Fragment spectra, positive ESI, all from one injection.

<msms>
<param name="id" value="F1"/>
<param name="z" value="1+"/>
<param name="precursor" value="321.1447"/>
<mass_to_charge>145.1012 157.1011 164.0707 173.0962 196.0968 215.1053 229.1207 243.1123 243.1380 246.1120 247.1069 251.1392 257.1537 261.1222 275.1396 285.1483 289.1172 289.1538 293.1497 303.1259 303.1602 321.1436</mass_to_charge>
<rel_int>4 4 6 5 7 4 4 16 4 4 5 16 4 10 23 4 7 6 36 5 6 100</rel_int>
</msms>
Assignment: Losses from the precursor: CO to 293.1497, CH2O2 to 275.1396. Ranked ion formulas (unconfirmed): C16H21N2O5+ (39% of fragment height). If right, neutral C16H20N2O5, [M+H]+. If C16H21N2O5+: main product ions: 293.1497 C15H21N2O4+, 275.1396 C15H19N2O3+, 251.1392 C13H19N2O3+, 196.0968 C10H14NO3+, 173.0962 C12H13O+, 164.0707 C9H10NO2+, 157.1011 C12H13+. Retention time: 329 s.

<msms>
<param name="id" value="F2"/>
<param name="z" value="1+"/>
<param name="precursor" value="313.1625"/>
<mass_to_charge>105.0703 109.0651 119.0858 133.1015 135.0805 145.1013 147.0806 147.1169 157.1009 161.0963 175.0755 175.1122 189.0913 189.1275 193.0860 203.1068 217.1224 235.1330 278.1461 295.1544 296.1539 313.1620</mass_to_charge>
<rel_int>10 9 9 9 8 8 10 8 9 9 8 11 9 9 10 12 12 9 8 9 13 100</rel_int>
<ion>"C8H9+" "C7H9O+" "C9H11+" "" "C9H11O+" "" "C10H11O+" "C11H15+" "C12H13+" "C11H13O+" "C11H11O2+" "C12H15O+" "C12H13O2+" "C13H17O+" "C11H13O3+" "C13H15O2+" "C14H17O2+" "C14H19O3+" "" "" "" "C14H26NaO6+ (precursor)"</ion>
</msms>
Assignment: C14H26NaO6+; most likely C14H26O6 as [M+Na]+. No structure assigned. Another ion of the same compound would help confirm this. Estimated probability 0.82. Retention time: 341 s.

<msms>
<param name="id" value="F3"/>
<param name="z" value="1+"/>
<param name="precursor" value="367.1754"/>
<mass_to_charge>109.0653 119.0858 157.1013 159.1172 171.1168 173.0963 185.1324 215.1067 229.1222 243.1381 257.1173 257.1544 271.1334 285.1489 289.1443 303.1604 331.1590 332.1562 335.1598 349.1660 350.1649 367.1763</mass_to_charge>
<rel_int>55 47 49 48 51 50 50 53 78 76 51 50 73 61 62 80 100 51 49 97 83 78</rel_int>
<ion>"C7H9O+" "C9H11+" "C12H13+" "C12H15+" "C13H15+" "C12H13O+" "C14H17+" "C14H15O2+" "C15H17O2+" "C16H19O2+" "C16H17O3+" "C17H21O2+" "C17H19O3+" "C18H21O3+" "C17H21O4+" "C18H23O4+" "" "" "" "C19H25O6+" "" "C19H27O7+ (precursor)"</ion>
</msms>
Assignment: C19H27O7+; most likely C19H26O7 as [M+H]+. No structure assigned. Estimated probability 0.92. Retention time: 351 s.

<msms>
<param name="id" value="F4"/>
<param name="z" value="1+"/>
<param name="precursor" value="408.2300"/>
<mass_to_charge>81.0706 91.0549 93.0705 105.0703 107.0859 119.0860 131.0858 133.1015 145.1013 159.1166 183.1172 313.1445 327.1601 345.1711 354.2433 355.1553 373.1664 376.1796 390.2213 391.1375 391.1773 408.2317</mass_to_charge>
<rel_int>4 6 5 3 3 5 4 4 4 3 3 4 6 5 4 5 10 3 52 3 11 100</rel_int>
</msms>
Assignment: Losses from the precursor: H2O to 390.2213. Small ions: 131.0858 C10H11+, 119.0860 C9H11+, 107.0859 C8H11+, 105.0703 C8H9+, 93.0705 C7H9+, 91.0549 C7H7+, 81.0706 C6H9+. Ranked ion formulas (unconfirmed): C23H35ClNO3+ (66% of fragment height). Retention time: 368 s.

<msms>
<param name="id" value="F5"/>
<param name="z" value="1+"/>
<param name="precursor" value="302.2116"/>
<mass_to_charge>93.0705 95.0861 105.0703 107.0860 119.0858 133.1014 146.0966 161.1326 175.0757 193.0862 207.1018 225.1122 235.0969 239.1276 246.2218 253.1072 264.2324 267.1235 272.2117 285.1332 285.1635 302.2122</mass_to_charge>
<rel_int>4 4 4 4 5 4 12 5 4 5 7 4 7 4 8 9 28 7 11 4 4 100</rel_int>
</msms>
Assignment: Small ions: 161.1326 C12H17+, 146.0966 C10H12N+, 119.0858 C9H11+, 107.0860 C8H11+, 105.0703 C8H9+, 95.0861 C7H11+, 93.0705 C7H9+. Retention time: 392 s.

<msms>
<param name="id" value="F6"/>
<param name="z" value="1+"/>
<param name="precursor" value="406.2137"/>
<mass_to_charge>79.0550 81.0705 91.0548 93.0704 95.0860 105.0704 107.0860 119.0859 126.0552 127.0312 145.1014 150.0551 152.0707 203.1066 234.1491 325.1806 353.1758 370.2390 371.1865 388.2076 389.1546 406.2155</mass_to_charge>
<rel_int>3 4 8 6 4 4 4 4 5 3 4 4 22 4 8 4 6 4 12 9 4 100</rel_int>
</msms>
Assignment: Losses from the precursor: HCl to 370.2390. Small ions: 152.0707 C8H10NO2+, 150.0551 C8H8NO2+, 126.0552 C6H8NO2+, 119.0859 C9H11+, 107.0860 C8H11+, 105.0704 C8H9+, 95.0860 C7H11+, 93.0704 C7H9+, 91.0548 C7H7+, 81.0705 C6H9+, 79.0550 C6H7+. Possible markers: 91.0548 (benzyl or tropylium). Retention time: 405 s.

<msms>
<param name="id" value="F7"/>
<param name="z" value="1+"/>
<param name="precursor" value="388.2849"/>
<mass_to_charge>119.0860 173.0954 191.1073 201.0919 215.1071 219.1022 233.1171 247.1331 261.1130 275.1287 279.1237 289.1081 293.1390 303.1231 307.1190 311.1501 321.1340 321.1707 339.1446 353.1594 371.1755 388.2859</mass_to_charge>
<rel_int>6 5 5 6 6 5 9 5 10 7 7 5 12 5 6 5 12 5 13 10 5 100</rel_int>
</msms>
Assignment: Tentative composition C24H38NO3+. Retention time: 439 s.

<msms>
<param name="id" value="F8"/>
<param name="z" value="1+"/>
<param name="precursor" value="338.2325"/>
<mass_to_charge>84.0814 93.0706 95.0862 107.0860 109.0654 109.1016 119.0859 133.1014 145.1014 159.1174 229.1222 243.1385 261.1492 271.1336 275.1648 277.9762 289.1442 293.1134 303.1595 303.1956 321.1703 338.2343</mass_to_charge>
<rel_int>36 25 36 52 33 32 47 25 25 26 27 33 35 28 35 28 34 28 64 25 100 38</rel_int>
<ion>"" "C7H9+" "C7H11+" "C8H11+" "C7H9O+" "C8H13+" "C9H11+" "" "" "C12H15+" "" "C16H19O2+" "C16H21O3+" "" "C17H23O3+" "" "" "" "" "C19H27O3+" "" "C19H32NO4+ (precursor)"</ion>
</msms>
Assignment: Tentative composition C19H32NO4+. Estimated probability 0.81. Retention time: 516 s.

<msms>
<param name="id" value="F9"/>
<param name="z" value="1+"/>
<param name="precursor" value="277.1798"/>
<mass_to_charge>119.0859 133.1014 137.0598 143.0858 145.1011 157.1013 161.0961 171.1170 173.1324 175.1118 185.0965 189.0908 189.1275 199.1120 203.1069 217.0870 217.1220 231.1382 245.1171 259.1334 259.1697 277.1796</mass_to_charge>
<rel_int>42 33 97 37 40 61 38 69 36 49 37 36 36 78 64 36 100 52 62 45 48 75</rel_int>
<ion>"C9H11+" "" "C8H9O2+" "C11H11+" "" "C12H13+" "C11H13O+" "C13H15+" "C13H17+" "C12H15O+" "" "C12H13O2+" "C13H17O+" "C14H15O+" "C13H15O2+" "" "" "C15H19O2+" "" "" "C17H23O2+" "C17H25O3+ (precursor)"</ion>
</msms>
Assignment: The ion is C17H25O3+. Estimated probability 0.99. Retention time: 534 s.

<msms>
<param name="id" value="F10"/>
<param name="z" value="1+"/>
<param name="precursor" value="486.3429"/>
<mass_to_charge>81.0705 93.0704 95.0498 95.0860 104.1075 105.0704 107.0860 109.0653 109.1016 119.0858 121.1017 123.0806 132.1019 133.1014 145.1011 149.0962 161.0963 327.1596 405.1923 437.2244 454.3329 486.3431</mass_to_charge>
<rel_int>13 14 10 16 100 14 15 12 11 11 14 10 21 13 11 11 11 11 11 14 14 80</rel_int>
<ion>"C6H9+" "C7H9+" "C6H7O+" "C7H11+" "C5H14NO+" "C8H9+" "C8H11+" "C7H9O+" "C8H13+" "C9H11+" "C9H13+" "C8H11O+" "C6H14NO2+" "" "" "C10H13O+" "C11H13O+" "" "" "" "" "C26H48NO7+ (precursor)"</ion>
</msms>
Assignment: Tentative composition C26H48NO7+. Estimated probability 0.54. Retention time: 579 s.

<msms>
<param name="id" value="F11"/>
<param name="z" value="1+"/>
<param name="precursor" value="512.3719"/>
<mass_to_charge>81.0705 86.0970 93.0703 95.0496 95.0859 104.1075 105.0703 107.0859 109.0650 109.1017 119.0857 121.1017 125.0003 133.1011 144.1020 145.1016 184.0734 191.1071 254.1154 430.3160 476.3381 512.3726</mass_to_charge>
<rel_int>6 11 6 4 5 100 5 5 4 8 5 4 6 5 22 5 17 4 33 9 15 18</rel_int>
<ion>"C6H9+" "C5H12N+" "C7H9+" "C6H7O+" "C7H11+" "C5H14NO+" "C8H9+" "C8H11+" "C7H9O+" "C8H13+" "C9H11+" "C9H13+" "C2H6O4P+" "" "C7H14NO2+" "" "C5H15NO4P+" "" "C9H21NO5P+" "" "" "C25H55NO7P+ (precursor)"</ion>
</msms>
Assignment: C25H55NO7P+; most likely C25H54NO7P as [M+H]+. No structure assigned. Likely class: Glycerophospholipids. Estimated probability 0.89. Retention time: 612 s.
Candidates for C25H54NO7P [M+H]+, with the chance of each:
- 0.23 1-O-(2-methoxyhexadecyl)-glycerol-3-phosphocholine, CCCCCCCCCCCCCCC(COCC(O)COP(=O)([O-])OCC[N+](C)(C)C)OC
- 0.77 none of these

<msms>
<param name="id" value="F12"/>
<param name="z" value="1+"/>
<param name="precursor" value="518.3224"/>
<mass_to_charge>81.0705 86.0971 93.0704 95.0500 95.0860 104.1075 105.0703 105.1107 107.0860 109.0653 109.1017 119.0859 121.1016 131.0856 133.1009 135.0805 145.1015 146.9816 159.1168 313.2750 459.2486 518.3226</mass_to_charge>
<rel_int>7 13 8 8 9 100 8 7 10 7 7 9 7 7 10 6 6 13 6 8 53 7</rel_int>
<ion>"C6H9+" "C5H12N+" "C7H9+" "C6H7O+" "C7H11+" "C5H14NO+" "C8H9+" "" "C8H11+" "C7H9O+" "C8H13+" "C9H11+" "C9H13+" "C10H11+" "" "C9H11O+" "" "C2H5NaO4P+" "C12H15+" "C19H37O3+" "C21H41NaO7P+" "C24H50NNaO7P+ (precursor)"</ion>
</msms>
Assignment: Probably LPC 16:0, C24H50NO7P, as [M+Na]+. Estimated probability 0.78. Retention time: 615 s.

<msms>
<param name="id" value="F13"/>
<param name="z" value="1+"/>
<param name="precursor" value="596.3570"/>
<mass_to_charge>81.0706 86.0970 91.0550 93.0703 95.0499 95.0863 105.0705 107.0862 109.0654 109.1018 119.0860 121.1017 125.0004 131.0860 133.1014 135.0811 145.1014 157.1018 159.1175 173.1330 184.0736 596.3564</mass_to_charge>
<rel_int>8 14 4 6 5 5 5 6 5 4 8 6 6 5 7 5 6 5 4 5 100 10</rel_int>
<ion>"C6H9+" "C5H12N+" "" "C7H9+" "C6H7O+" "C7H11+" "C8H9+" "C8H11+" "C7H9O+" "C8H13+" "C9H11+" "C9H13+" "C2H6O4P+" "C10H11+" "" "C9H11O+" "" "C12H13+" "C12H15+" "C13H17+" "C5H15NO4P+" "C28H55NO10P+ (precursor)"</ion>
</msms>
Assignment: Tentative composition C28H55NO10P+. Estimated probability 0.59. Retention time: 621 s.

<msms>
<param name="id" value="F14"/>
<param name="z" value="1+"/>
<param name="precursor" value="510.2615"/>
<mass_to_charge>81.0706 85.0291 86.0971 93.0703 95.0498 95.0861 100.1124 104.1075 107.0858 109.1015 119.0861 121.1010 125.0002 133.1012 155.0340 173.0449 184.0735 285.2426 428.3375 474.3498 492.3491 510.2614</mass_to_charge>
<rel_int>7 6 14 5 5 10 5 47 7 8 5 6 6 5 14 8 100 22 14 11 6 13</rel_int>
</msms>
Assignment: Small ions: 173.0449 C7H9O5+, 119.0861 C9H11+, 109.1015 C8H13+, 107.0858 C8H11+, 104.1075 C5H14NO+, 100.1124 C6H14N+, 95.0861 C7H11+, 86.0971 C5H12N+, 85.0291 C4H5O2+, 81.0706 C6H9+. Possible markers: 104.1075 (choline). Ranked ion formulas (unconfirmed): C26H41NO7P+ (83% of fragment height). Retention time: 624 s.

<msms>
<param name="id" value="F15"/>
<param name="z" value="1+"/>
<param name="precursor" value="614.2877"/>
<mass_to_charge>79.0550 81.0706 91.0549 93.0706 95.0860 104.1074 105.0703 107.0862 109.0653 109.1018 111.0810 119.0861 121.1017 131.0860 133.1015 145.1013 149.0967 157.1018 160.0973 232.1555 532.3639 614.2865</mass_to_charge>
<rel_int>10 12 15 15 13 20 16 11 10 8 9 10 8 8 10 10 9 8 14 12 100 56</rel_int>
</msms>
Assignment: Small ions: 160.0973 C7H14NO3+, 157.1018 C12H13+, 149.0967 C10H13O+, 131.0860 C10H11+, 121.1017 C9H13+, 119.0861 C9H11+, 111.0810 C7H11O+, 109.1018 C8H13+, 109.0653 C7H9O+, 107.0862 C8H11+, 105.0703 C8H9+, 104.1074 C5H14NO+, 95.0860 C7H11+, 93.0706 C7H9+, 91.0549 C7H7+, 81.0706 C6H9+, 79.0550 C6H7+. Possible markers: 104.1074 (choline), 91.0549 (benzyl or tropylium). Retention time: 629 s.

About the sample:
Source given for the study: environmental samples
Instrument: Q Exactive
Study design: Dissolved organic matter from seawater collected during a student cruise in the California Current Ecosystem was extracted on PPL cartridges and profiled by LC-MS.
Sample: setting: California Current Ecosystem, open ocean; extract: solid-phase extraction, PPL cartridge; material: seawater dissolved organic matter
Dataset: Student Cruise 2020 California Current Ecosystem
